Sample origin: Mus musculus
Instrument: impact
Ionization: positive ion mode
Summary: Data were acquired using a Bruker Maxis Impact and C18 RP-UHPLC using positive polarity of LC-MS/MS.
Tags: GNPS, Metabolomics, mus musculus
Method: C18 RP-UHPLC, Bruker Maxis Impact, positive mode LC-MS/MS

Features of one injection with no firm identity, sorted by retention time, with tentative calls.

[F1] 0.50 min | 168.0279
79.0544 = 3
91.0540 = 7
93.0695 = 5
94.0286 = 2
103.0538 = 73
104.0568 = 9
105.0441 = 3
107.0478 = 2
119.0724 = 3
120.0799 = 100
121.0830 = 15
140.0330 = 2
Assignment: Ion formula C7H6NO4+; adduct and structure open. Much of the strong signal is not assigned to this ion.

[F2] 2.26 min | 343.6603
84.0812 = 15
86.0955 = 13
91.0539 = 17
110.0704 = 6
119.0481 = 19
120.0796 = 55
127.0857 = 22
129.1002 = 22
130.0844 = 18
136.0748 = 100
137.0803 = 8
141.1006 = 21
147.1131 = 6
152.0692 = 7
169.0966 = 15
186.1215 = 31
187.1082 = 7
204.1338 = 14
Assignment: By mass alone: 110.0704 C5H8N3+, 91.0539 C7H7+, 86.0955 C5H12N+. Often a marker: 91.0539 (benzyl or tropylium); isomers are possible. Formula: undetermined. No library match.

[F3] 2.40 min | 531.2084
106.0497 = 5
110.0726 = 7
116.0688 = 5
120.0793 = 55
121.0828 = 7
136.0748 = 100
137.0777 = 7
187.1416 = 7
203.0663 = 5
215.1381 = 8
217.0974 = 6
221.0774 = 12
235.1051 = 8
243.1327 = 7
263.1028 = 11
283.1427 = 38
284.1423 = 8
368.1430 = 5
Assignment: Best ion formula, uncertain: C25H31N4O9+.
Peaks:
- 106.0497 C3H8NO3+
- 136.0748 C8H10NO+
- 215.1381 C10H19N2O3+
- 221.0774 C10H11N3O3+•
- 235.1051 C12H15N2O3+
- 243.1327 C11H19N2O4+
- 263.1028 C16H13N3O+•
- 283.1427 C17H19N2O2+
- 368.1430 C16H22N3O7+
